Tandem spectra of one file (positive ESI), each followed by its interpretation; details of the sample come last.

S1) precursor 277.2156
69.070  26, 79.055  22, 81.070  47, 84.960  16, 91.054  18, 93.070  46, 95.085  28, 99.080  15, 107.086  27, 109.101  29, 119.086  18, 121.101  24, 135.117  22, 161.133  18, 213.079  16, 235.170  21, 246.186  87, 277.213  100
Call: Losses from the precursor: C3H6 to 235.170. Small ions: 161.133 C12H17+, 135.117 C10H15+, 121.101 C9H13+, 119.086 C9H11+, 109.101 C8H13+, 107.086 C8H11+, 99.080 C6H11O+, 95.085 C7H11+, 93.070 C7H9+, 91.054 C7H7+, 81.070 C6H9+, 79.055 C6H7+, 69.070 C5H9+. Commonly read as 91.054 (benzyl or tropylium), though other structures fit. Elutes at 264 s.

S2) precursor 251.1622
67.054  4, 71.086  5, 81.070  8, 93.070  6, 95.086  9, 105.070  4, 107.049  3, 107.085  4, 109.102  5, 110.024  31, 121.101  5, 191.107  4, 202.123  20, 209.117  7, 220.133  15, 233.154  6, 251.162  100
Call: Losses from the precursor: C3H6 to 209.117. Small ions: 109.102 C8H13+, 107.085 C8H11+, 95.086 C7H11+, 81.070 C6H9+, 71.086 C5H11+, 67.054 C5H7+. Elutes at 270 s.

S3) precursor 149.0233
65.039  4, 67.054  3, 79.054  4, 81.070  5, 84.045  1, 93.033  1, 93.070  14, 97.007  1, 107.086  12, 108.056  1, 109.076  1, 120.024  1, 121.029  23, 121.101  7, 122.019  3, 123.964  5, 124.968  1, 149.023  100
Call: The ion is C8H5O3+. Elutes at 273 s.

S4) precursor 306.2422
81.070  1, 84.044  1, 95.085  1, 120.081  1, 135.080  1, 151.073  1, 167.993  1, 190.123  3 [C12H16NO+ loss of C7H16O], 222.148  1, 243.090  5, 260.239  1, 261.102  7, 266.106  2, 288.232  21 [C19H30NO+ loss of H2O], 289.233  1, 301.325  1, 306.242  100 [precursor]
Call: Best ion formula, uncertain: C19H32NO2+. (p = 0.77). Elutes at 275 s.

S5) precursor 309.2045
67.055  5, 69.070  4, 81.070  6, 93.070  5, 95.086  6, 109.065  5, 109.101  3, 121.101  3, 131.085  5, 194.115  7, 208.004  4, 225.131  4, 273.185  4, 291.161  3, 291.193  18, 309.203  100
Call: Losses from the precursor: H2O to 291.193, 2 H2O to 273.185. Small ions: 131.085 C10H11+, 121.101 C9H13+, 109.101 C8H13+, 109.065 C7H9O+, 95.086 C7H11+, 93.070 C7H9+, 81.070 C6H9+, 69.070 C5H9+, 67.055 C5H7+. Elutes at 276 s.

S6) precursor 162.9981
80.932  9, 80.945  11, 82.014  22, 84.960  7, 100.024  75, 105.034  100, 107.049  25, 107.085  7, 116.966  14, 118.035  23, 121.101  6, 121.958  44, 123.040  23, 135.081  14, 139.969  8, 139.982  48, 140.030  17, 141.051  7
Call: Reads as inorganic or metal-containing ion. This scan alone may not settle the call. (p = 0.78). Elutes at 261 s.

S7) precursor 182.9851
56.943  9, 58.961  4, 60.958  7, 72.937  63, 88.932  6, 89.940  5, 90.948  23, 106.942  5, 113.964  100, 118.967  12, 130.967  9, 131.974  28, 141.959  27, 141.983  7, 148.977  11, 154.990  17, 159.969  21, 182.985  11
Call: Reads as inorganic or metal-containing ion. (p = 0.80). Elutes at 268 s.

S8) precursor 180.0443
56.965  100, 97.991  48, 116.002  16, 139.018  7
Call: Likely calcium adduct ion: CaC6H10N3O+. (p = 0.94). Elutes at 267 s.

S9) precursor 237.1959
57.070  5 [C4H9+ loss of C10H16N2O], 67.055  4 [C5H7+ loss of C9H18N2O], 69.045  14 [C3H5N2+ loss of C11H20O], 71.086  8 [C5H11+ loss of C9H14N2O], 81.070  7 [C6H9+ loss of C8H16N2O], 83.085  2 [C6H11+ loss of C8H14N2O], 95.085  5 [C7H11+ loss of C7H14N2O], 107.086  2 [C8H11+ loss of C6H14N2O], 109.101  2 [C8H13+ loss of C6H12N2O], 135.080  2 [C9H11O+ loss of C5H14N2], 169.158  4 [C11H21O+ loss of C3H4N2], 173.012  2, 177.127  4 [C12H17O+ loss of C2H8N2], 181.085  2, 183.086  4, 205.135  2, 218.190  4, 237.196  100 [precursor]
Call: Likely formula C14H24N2O ([M+H]+, ion C14H25N2O+). (p = 0.79). Elutes at 267 s.
Chance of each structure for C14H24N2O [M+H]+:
CCCCCCCCC(=O)CCn1ccnc1 (in silico), p=19%
not listed, p=81%

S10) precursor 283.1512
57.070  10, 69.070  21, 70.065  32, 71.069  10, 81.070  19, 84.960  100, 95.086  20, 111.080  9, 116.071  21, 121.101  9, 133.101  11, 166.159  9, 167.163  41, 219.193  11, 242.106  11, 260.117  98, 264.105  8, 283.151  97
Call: Small ions: 133.101 C10H13+, 121.101 C9H13+, 116.071 C5H10NO2+, 111.080 C7H11O+, 95.086 C7H11+, 81.070 C6H9+, 70.065 C4H8N+, 69.070 C5H9+, 57.070 C4H9+. Commonly read as 70.065 (proline immonium), though other structures fit. Elutes at 277 s.

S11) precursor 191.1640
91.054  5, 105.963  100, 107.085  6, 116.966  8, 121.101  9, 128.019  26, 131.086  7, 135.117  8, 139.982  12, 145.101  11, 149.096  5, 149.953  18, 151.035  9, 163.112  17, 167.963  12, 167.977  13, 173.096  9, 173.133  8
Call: Best ion formula, uncertain: C10H23O3+. This spectrum alone may not be enough to confirm it. Some main peaks are unassigned, so the spectrum may be mixed. Elutes at 260 s.

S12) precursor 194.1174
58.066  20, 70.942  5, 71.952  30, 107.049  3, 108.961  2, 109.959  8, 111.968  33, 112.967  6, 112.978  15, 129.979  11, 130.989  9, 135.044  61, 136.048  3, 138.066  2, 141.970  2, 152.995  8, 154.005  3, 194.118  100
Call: Likely formula C11H16NO2 ([M]+, ion C11H16NO2+). Elutes at 263 s.

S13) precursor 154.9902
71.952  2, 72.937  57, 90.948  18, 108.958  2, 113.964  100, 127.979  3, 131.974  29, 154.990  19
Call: Reads as inorganic or metal-containing ion. (p = 0.80). Elutes at 272 s.

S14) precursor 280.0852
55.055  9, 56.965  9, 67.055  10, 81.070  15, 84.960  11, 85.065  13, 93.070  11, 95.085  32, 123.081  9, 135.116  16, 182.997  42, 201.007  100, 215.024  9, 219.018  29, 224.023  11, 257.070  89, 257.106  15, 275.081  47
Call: Reads as metal adduct ion. (p = 0.61). Elutes at 266 s.

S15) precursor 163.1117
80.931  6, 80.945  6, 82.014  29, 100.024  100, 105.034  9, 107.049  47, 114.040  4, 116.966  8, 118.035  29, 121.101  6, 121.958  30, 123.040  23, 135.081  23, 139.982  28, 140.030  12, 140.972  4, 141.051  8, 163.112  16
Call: Best ion formula, uncertain: C11H15O+. Some main peaks are unassigned, so the spectrum may be mixed. Elutes at 264 s.

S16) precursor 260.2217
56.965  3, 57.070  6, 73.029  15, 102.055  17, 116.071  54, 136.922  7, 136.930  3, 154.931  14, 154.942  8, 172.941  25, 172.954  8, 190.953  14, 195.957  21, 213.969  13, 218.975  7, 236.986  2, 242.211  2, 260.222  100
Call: [M+H]+ of C14H29NO3; probably CCCCCCCCCCNC(C(=O)O)C(C)O or a near isomer. Elutes at 267 s.

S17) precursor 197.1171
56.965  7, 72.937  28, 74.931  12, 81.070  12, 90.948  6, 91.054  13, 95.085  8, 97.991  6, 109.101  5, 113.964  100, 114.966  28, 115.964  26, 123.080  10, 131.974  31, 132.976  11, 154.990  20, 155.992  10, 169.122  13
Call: Best ion formula, uncertain: C11H17O3+. This spectrum alone may not be enough to confirm it. Some main peaks are unassigned, so the spectrum may be mixed. Elutes at 268 s.

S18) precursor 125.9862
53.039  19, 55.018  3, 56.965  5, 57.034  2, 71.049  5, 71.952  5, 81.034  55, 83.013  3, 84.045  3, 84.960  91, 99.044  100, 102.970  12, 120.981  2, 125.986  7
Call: Reads as inorganic or metal-containing ion. This scan alone may not settle the call. (p = 0.78). Elutes at 265 s.

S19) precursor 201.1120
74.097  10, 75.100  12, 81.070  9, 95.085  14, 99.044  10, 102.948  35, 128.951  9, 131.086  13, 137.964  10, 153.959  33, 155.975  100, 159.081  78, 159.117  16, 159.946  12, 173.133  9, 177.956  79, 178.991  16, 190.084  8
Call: Likely formula C10H16O4 ([M+H]+, ion C10H17O4+). Some main peaks are unassigned, so the spectrum may be mixed. Elutes at 267 s.

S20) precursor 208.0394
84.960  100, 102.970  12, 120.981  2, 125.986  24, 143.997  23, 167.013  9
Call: Likely calcium adduct ion: CaC7H10N3O2+. (p = 0.80). Elutes at 278 s.

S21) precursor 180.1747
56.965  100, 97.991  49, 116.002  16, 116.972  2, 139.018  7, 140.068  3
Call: The ion is C12H22N+. Possibly formed in the source. Some main peaks are unassigned, so the spectrum may be mixed. Elutes at 259 s.

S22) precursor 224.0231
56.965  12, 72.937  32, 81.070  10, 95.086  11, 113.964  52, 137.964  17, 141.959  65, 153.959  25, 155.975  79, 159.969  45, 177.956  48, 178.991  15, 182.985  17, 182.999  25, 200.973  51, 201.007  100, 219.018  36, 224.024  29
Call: Reads as inorganic or metal-containing ion. This scan alone may not settle the call. (p = 0.78). Elutes at 266 s.

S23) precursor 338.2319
84.960  2, 105.070  1 [C8H9+], 111.044  2 [C6H7O2+], 113.969  1, 119.086  1 [C9H11+], 232.928  2, 248.809  1, 274.131  3, 279.127  2, 297.139  2, 306.206  24 [C18H28NO3+ loss of CH4O], 338.233  100 [precursor]
Call: Best ion formula, uncertain: C19H32NO4+. (p = 0.88). Elutes at 274 s.

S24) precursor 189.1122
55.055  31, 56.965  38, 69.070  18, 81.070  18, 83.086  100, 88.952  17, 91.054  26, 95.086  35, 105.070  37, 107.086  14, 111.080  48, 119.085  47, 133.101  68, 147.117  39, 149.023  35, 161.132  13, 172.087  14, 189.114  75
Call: Losses from the precursor: NH3 to 172.087. Small ions: 172.087 C10H10N3+, 111.080 C7H11O+, 95.086 C7H11+, 83.086 C6H11+, 81.070 C6H9+, 69.070 C5H9+, 55.055 C4H7+. Elutes at 280 s.

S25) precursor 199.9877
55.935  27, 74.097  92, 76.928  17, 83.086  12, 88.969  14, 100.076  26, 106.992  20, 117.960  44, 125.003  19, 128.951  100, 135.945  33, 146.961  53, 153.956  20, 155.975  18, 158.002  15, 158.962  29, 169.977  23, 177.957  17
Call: Reads as inorganic or metal-containing ion. (p = 0.80). Elutes at 261 s.

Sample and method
Sample origin: Mus musculus
Instrument: Q Exactive
Preparation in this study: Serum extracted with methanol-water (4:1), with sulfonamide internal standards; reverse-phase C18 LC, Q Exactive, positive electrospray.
Treatment: control (no sleep deprivation)
Health: healthy
Extract: methanol-water (4:1)
Material: serum
Strain: C57BL/6N
Method: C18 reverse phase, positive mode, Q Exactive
Data set: ONR Primary - plasma
Tags: sleep, GNPS, plasma, metabolomics
MassIVE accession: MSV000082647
